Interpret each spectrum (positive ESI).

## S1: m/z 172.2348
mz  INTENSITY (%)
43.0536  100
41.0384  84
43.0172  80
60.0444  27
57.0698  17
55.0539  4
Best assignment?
No confident match or formula. It comes off at 261 s.

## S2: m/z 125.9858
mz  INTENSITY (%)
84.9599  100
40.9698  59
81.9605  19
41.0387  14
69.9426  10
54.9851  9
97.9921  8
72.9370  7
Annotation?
Likely inorganic or metal-containing ion. Confidence 0.80. It comes off at 264 s.

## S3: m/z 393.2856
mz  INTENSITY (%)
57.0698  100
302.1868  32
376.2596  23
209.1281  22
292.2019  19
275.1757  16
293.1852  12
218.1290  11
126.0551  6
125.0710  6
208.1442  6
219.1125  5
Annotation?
[M+NH4]+ of C21H33N3O3, probably CC(C)(C)C(=O)Nc1cc(NC(=O)C(C)(C)C)cc(NC(=O)C(C)(C)C)c1. Confidence 0.71. It comes off at 280 s.
Peak assignments: m/z 57.0698 C4H9+ (*C(C)(C)C); m/z 125.0710 C6H9N2O+; m/z 126.0551 C6H8NO2+; m/z 208.1442 C11H18N3O+; m/z 209.1281 C11H17N2O2+; m/z 218.1290 C12H16N3O+; m/z 219.1125 C12H15N2O2+; m/z 275.1757 C16H23N2O2+ (*c1cc(NC(=O)C(C)(C)C)cc(NC(=O)C(C)(C)C)c1); m/z 292.2019 C16H26N3O2+ (*Nc1cc(NC(=O)C(C)(C)C)cc(NC(=O)C(C)(C)C)c1); m/z 293.1852 C16H25N2O3+; m/z 302.1868 C19H26O3+•; m/z 376.2596 C21H34N3O3+ (NH3 lost)
Ranked candidates for C21H33N3O3 [M+NH4]+: 0.71 CC(C)(C)C(=O)Nc1cc(NC(=O)C(C)(C)C)cc(NC(=O)C(C)(C)C)c1; 0.04 CC(C)(C)C(=O)Nc1cccc(NC(=O)C(C)(C)C)c1NC(=O)C(C)(C)C; 0.25 not listed

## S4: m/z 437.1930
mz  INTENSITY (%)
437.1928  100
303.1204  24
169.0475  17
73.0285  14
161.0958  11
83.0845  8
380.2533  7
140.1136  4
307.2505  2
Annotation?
Best ion formula, uncertain: C24H30NaO6+. This scan alone may not settle the call. Confidence 0.72. It comes off at 300 s.
Peak assignments: m/z 73.0285 C3H5O2+; m/z 83.0845 C6H11+; m/z 161.0958 C11H13O+; m/z 169.0475 C6H10NaO4+; m/z 437.1928 C24H30NaO6+ precursor
Ranked candidates for C24H30O6 [M+Na]+: 0.12 Dimethyldibenzylidene sorbitol, Cc1ccc(C2OC3COC(c4ccc(C)c(C)c4)OC3C(C(O)CO)O2)cc1C; 0.06 CCc1ccc(C2OC3COC(c4ccc(CC)cc4)OC3C(C(O)CO)O2)cc1; 0.82 not listed

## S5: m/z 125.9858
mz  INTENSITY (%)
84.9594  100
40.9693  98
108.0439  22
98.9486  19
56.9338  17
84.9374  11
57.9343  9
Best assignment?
Likely inorganic or metal-containing ion. This scan alone may not settle the call. Confidence 0.62. It comes off at 319 s.

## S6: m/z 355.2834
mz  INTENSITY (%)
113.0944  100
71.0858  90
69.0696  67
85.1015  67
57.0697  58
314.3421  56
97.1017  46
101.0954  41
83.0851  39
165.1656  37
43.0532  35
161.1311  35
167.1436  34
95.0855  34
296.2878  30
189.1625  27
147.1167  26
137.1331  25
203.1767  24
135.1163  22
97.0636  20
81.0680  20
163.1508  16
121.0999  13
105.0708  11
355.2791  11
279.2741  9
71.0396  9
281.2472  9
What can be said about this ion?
Best ion formula, uncertain: C21H39O4+. Confidence 0.59. It comes off at 330 s.
Peak assignments: m/z 43.0532 C3H7+; m/z 57.0697 C4H9+; m/z 69.0696 C5H9+; m/z 71.0858 C5H11+; m/z 83.0851 C6H11+; m/z 85.1015 C6H13+; m/z 95.0855 C7H11+; m/z 97.0636 C6H9O+; m/z 97.1017 C7H13+; m/z 101.0954 C6H13O+; m/z 105.0708 C8H9+; m/z 121.0999 C9H13+; m/z 135.1163 C10H15+; m/z 137.1331 C10H17+; m/z 147.1167 C11H15+; m/z 167.1436 C11H19O+; m/z 189.1625 C14H21+; m/z 281.2472 C18H33O2+ (C3H6O2 lost)

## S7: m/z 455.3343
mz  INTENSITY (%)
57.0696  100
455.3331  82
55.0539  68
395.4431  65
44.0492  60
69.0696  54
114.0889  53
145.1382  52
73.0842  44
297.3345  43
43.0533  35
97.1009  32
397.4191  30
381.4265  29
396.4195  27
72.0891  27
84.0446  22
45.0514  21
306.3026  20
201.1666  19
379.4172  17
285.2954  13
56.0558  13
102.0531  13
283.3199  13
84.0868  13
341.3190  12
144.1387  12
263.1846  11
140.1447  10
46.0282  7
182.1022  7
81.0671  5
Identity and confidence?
Fragments with one fitting formula: 144.1387 C8H18NO+, 97.1009 C7H13+, 84.0446 C4H6NO+, 69.0696 C5H9+, 57.0696 C4H9+, 55.0539 C4H7+, 44.0492 C2H6N+, 43.0533 C3H7+. It comes off at 374 s.

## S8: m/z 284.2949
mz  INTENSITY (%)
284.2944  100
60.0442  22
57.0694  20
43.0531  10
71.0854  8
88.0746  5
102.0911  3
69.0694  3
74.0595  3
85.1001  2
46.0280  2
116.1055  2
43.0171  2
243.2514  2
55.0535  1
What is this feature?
Tentatively N-hexadecylacetamide, CCCCCCCCCCCCCCCCNC(C)=O or a related isomer (C18H37NO, [M+H]+). Confidence 0.62. It comes off at 379 s.
Peak assignments: m/z 43.0171 C2H3O+; m/z 43.0531 C3H7+; m/z 46.0280 CH4NO+; m/z 55.0535 C4H7+; m/z 57.0694 C4H9+; m/z 60.0442 C2H6NO+; m/z 69.0694 C5H9+; m/z 71.0854 C5H11+; m/z 74.0595 C3H8NO+; m/z 85.1001 C6H13+; m/z 88.0746 C4H10NO+; m/z 102.0911 C5H12NO+; m/z 284.2944 C18H38NO+ precursor
Ranked candidates for C18H37NO [M+H]+: 0.62 N-hexadecylacetamide, CCCCCCCCCCCCCCCCNC(C)=O; 0.38 not listed

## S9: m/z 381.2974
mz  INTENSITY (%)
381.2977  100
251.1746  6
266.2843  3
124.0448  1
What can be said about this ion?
The ion is C21H42NaO4+. Another ion of the same compound would help confirm this. It comes off at 386 s.

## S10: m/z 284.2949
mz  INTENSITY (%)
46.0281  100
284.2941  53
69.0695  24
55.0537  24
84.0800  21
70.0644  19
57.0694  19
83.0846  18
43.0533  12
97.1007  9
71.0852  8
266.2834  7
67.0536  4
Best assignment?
Best ion formula, uncertain: C18H38NO+. This scan alone may not settle the call. Confidence 0.82. It comes off at 405 s.
Peak assignments: m/z 43.0533 C3H7+; m/z 46.0281 CH4NO+; m/z 55.0537 C4H7+; m/z 57.0694 C4H9+; m/z 67.0536 C5H7+; m/z 69.0695 C5H9+; m/z 70.0644 C4H8N+; m/z 71.0852 C5H11+; m/z 83.0846 C6H11+; m/z 84.0800 C5H10N+; m/z 97.1007 C7H13+; m/z 266.2834 C18H36N+ (H2O lost); m/z 284.2941 C18H38NO+ precursor
Ranked candidates for C18H37NO [M+H]+: 0.26 Dodecanamide, N-hexyl-, CCCCCCCCCCCC(=O)NCCCCCC; 0.03 N-hexadecylacetamide, CCCCCCCCCCCCCCCCNC(C)=O; 0.71 not listed

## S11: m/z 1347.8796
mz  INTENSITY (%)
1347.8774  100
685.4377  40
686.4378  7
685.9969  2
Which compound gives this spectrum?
The ion is C84H126NaO8P2+. Another ion of the same compound would help confirm this. It comes off at 450 s.

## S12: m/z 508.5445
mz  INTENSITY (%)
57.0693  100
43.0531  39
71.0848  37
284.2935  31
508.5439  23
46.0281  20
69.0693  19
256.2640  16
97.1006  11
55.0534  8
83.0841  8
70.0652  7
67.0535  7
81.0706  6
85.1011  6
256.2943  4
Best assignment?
Ion C34H70NO+, likely [M+H]+ of C34H69NO; structure open. Confidence 0.82. It comes off at 512 s.
Peak assignments: m/z 43.0531 C3H7+; m/z 46.0281 CH4NO+; m/z 55.0534 C4H7+; m/z 57.0693 C4H9+; m/z 67.0535 C5H7+; m/z 69.0693 C5H9+; m/z 70.0652 C4H8N+; m/z 71.0848 C5H11+; m/z 81.0706 C6H9+; m/z 85.1011 C6H13+; m/z 97.1006 C7H13+; m/z 256.2640 C16H34NO+; m/z 284.2935 C18H38NO+; m/z 508.5439 C34H70NO+ precursor

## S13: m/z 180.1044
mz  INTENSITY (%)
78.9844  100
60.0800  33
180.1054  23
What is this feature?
Best ion formula, uncertain: C7H18NO2S+. This scan alone may not settle the call. Confidence 0.74. It comes off at 565 s.
Peak assignments: m/z 60.0800 C3H10N+; m/z 78.9844 CH3O2S+; m/z 180.1054 C7H18NO2S+ precursor

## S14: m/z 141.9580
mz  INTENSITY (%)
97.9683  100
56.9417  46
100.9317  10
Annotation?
Likely inorganic or metal-containing ion. Confidence 0.80. It comes off at 567 s.

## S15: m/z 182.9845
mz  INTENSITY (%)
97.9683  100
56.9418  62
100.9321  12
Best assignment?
Reads as iron adduct ion (FeC5H7N2O2+). Confidence 0.81. It comes off at 568 s.

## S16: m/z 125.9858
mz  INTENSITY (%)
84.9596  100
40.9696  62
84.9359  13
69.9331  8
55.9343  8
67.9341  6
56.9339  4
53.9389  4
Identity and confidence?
Likely inorganic or metal-containing ion. Confidence 0.80. It comes off at 571 s.

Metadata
Organism or sample type: Phaeobacter piscinae
Acquired on: 6540 Q-TOF LC/MS
Genotype: tdaB deletion mutant
Genome: PRJNA266107
Strain: S26
Time: 72 h
Title: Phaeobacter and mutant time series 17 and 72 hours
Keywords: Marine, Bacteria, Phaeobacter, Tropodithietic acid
